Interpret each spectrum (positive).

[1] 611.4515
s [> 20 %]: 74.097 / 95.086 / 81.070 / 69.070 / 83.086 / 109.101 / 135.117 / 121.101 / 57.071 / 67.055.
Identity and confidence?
Fragments with one fitting formula: 109.101 C8H13+, 95.086 C7H11+, 83.086 C6H11+, 81.070 C6H9+. RT 613 s.

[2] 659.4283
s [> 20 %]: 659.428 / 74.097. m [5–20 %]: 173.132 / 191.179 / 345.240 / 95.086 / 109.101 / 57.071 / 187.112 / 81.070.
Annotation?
C40H60NaO6+; most likely C40H60O6 as [M+Na]+. No structure assigned. Another ion of the same compound would help confirm this. RT 617 s.
Peak assignments: 57.071: C4H9+; 81.070: C6H9+; 95.086: C7H11+; 109.101: C8H13+; 187.112: C13H15O+; 191.179: C14H23+; 345.240: C20H34NaO3+; 659.428: C40H60NaO6+ (precursor)

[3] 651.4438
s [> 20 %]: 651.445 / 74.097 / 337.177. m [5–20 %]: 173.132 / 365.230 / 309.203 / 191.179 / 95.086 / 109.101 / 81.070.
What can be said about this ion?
Ion formula probably C40H60NO6+. What was isolated is the M+1 isotope of that ion. RT 613 s.

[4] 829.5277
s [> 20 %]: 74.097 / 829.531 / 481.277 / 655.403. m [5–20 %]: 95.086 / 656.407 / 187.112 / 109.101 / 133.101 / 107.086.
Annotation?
Fragments with one fitting formula: 109.101 C8H13+, 107.086 C8H11+, 95.086 C7H11+. RT 619 s.

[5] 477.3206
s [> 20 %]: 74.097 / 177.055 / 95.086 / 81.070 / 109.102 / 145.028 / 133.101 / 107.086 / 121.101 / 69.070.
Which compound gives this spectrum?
Ion formula probably C28H45O6+. Class: Prenol lipids. RT 615 s.
Peak assignments: 69.070: C5H9+; 81.070: C6H9+; 95.086: C7H11+; 107.086: C8H11+; 109.102: C8H13+; 145.028: C9H5O2+; 177.055: C10H9O3+

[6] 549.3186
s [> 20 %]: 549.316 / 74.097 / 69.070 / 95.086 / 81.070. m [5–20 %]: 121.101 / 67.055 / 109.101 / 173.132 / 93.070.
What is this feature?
Fragments with one fitting formula: 109.101 C8H13+, 95.086 C7H11+, 93.070 C7H9+, 81.070 C6H9+, 74.097 C4H12N+. RT 620 s.

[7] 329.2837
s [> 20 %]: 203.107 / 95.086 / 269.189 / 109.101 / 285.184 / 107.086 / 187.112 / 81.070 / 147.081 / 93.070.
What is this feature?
Ion formula probably C23H37O+. This scan alone may not settle the call. RT 619 s.
Peak assignments: 81.070: C6H9+; 93.070: C7H9+; 95.086: C7H11+; 107.086: C8H11+; 109.101: C8H13+; 147.081: C10H11O+; 187.112: C13H15O+

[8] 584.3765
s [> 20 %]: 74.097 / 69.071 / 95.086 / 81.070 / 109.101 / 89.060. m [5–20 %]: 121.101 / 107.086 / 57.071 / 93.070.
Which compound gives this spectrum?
Fragments with one fitting formula: 109.101 C8H13+, 107.086 C8H11+, 95.086 C7H11+, 93.070 C7H9+, 89.060 C4H9O2+. Often a marker: 89.060 (polyethylene glycol unit); isomers are possible. RT 621 s.

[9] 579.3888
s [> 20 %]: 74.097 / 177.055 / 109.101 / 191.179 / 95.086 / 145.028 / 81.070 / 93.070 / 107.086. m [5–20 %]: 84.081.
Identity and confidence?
Fragments with one fitting formula: 109.101 C8H13+, 107.086 C8H11+, 95.086 C7H11+, 93.070 C7H9+, 84.081 C5H10N+. Often a marker: 84.081 (lysine or pipecolate immonium); isomers are possible. RT 621 s.

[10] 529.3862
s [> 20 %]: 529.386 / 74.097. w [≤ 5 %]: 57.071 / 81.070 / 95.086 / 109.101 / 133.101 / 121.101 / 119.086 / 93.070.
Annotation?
Fragments with one fitting formula: 119.086 C9H11+, 109.101 C8H13+, 95.086 C7H11+, 93.070 C7H9+, 81.070 C6H9+. RT 617 s.

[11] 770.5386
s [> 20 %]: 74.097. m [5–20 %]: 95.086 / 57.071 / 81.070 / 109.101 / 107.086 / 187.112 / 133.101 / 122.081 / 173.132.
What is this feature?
Fragments with one fitting formula: 122.081 C4H12NO3+, 109.101 C8H13+, 107.086 C8H11+, 95.086 C7H11+, 81.070 C6H9+. RT 614 s.

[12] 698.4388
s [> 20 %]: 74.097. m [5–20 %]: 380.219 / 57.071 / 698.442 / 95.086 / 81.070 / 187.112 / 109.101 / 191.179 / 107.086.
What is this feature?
Fragments with one fitting formula: 109.101 C8H13+, 107.086 C8H11+, 95.086 C7H11+. RT 621 s.

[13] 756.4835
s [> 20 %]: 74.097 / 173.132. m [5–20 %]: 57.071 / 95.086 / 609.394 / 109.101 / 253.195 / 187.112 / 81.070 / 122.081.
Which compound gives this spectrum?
Fragments with one fitting formula: 122.081 C4H12NO3+, 109.101 C8H13+, 95.086 C7H11+, 81.070 C6H9+. RT 617 s.

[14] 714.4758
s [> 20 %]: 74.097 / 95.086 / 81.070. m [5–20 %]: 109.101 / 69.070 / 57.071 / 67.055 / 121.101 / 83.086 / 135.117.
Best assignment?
Fragments with one fitting formula: 109.101 C8H13+, 95.086 C7H11+, 83.086 C6H11+, 81.070 C6H9+. RT 614 s.

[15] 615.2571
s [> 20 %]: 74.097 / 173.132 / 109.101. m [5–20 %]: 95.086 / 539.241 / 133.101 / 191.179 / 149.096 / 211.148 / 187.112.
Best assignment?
Fragments with one fitting formula: 149.096 C10H13O+, 109.101 C8H13+, 95.086 C7H11+. RT 621 s.

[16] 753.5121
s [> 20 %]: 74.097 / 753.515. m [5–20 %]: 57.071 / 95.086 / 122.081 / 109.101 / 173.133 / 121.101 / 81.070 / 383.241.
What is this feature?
Fragments with one fitting formula: 122.081 C4H12NO3+, 109.101 C8H13+, 95.086 C7H11+, 81.070 C6H9+. RT 618 s.

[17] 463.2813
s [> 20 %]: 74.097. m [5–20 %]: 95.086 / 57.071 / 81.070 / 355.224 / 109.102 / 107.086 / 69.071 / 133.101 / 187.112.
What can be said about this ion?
Ion formula probably C25H44KO5+. Another ion of the same compound would help confirm this. RT 615 s.

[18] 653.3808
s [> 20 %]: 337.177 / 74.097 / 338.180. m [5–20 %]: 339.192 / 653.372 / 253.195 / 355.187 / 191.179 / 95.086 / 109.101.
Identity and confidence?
C40H54NaO6+; most likely C40H54O6 as [M+Na]+. No structure assigned. Another ion of the same compound would help confirm this. RT 614 s.
Peak assignments: 95.086: C7H11+; 109.101: C8H13+; 191.179: C14H23+; 253.195: C19H25+; 337.177: C20H26NaO3+; 355.187: C20H28NaO4+

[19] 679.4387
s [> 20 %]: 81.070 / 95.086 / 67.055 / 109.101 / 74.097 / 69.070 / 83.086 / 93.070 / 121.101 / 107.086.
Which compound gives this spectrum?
Fragments with one fitting formula: 109.101 C8H13+, 107.086 C8H11+, 95.086 C7H11+, 93.070 C7H9+, 83.086 C6H11+, 81.070 C6H9+. RT 612 s.

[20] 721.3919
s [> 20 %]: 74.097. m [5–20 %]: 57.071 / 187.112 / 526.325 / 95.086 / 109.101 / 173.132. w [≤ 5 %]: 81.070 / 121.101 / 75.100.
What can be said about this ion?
Fragments with one fitting formula: 109.101 C8H13+, 95.086 C7H11+. RT 617 s.

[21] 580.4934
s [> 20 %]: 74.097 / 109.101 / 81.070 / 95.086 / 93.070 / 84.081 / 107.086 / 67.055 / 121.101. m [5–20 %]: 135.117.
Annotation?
Ion formula probably C35H66NO5+. RT 619 s.
Peak assignments: 67.055: C5H7+; 81.070: C6H9+; 93.070: C7H9+; 95.086: C7H11+; 107.086: C8H11+; 109.101: C8H13+

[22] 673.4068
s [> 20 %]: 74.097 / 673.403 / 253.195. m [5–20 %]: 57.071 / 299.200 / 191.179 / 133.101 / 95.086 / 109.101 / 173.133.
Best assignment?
Ion formula probably C40H58NaO7+. Another ion of the same compound would help confirm this. Much of the strong signal is not assigned to this ion. RT 620 s.

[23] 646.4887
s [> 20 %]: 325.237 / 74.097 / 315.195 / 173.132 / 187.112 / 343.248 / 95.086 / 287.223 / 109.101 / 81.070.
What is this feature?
Fragments with one fitting formula: 109.101 C8H13+, 95.086 C7H11+. RT 613 s.

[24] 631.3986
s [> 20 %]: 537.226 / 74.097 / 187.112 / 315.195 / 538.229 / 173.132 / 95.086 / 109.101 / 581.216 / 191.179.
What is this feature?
Fragments with one fitting formula: 109.101 C8H13+, 95.086 C7H11+. RT 614 s.

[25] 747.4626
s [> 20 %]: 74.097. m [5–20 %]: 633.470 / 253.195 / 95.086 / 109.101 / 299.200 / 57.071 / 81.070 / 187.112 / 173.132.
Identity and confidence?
Fragments with one fitting formula: 109.101 C8H13+, 95.086 C7H11+, 81.070 C6H9+. RT 616 s.

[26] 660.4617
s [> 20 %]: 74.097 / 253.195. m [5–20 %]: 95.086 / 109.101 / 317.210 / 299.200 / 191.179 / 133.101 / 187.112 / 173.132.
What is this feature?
Fragments with one fitting formula: 109.101 C8H13+, 95.086 C7H11+. RT 614 s.

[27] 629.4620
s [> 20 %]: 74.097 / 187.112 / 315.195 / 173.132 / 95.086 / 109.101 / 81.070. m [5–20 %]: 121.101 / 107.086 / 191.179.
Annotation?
Fragments with one fitting formula: 109.101 C8H13+, 107.086 C8H11+, 95.086 C7H11+, 81.070 C6H9+. RT 613 s.

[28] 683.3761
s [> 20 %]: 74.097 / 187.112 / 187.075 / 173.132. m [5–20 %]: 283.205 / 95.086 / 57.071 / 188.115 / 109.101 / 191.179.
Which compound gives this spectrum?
Ion formula probably C37H56NaO10+. Another ion of the same compound would help confirm this. RT 616 s.
Peak assignments: 57.071: C4H9+; 95.086: C7H11+; 109.101: C8H13+; 187.075: C12H11O2+; 187.112: C13H15O+; 191.179: C14H23+; 283.205: C20H27O+

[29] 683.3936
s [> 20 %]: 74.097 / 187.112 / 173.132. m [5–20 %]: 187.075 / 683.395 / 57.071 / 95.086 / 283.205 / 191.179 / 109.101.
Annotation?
Fragments with one fitting formula: 109.101 C8H13+, 95.086 C7H11+. RT 616 s.

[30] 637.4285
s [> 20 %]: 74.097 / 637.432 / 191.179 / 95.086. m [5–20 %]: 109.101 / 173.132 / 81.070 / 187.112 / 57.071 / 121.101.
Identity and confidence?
Fragments with one fitting formula: 109.101 C8H13+, 95.086 C7H11+. RT 616 s.

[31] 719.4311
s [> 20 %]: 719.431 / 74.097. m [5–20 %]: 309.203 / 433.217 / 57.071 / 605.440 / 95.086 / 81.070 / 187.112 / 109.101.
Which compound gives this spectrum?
Fragments with one fitting formula: 109.101 C8H13+, 95.086 C7H11+, 81.070 C6H9+. RT 613 s.

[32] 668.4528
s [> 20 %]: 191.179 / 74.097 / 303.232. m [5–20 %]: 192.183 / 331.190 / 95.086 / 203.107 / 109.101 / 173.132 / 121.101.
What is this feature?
Ion formula probably C31H67NNaO12+. Another ion of the same compound would help confirm this. RT 621 s.
Peak assignments: 74.097: C4H12N+; 95.086: C7H11+; 109.101: C8H13+; 191.179: C14H23+; 203.107: C13H15O2+; 303.232: C20H31O2+; 331.190: C20H27O4+

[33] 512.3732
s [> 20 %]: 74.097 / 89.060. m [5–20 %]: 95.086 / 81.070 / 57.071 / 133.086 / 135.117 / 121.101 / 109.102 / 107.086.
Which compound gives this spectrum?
Ion formula probably C32H50NO4+. RT 619 s.
Peak assignments: 57.071: C4H9+; 81.070: C6H9+; 95.086: C7H11+; 107.086: C8H11+; 109.102: C8H13+

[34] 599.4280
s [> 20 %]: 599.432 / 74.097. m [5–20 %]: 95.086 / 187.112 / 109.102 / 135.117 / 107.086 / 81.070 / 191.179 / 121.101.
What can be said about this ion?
Fragments with one fitting formula: 109.102 C8H13+, 107.086 C8H11+, 95.086 C7H11+, 81.070 C6H9+. RT 617 s.

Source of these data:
Source given for the study: environmental samples
Mass spectrometer: Q Exactive HF
Preparation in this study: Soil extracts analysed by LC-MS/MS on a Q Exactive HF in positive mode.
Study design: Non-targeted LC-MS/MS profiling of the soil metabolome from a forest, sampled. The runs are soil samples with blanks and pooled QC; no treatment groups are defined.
Sample: setting: forest; material: forest soil; method: positive mode LC-MS/MS, Q Exactive HF
Data set: Tuebingen Forest Soil Meta-Metabolome
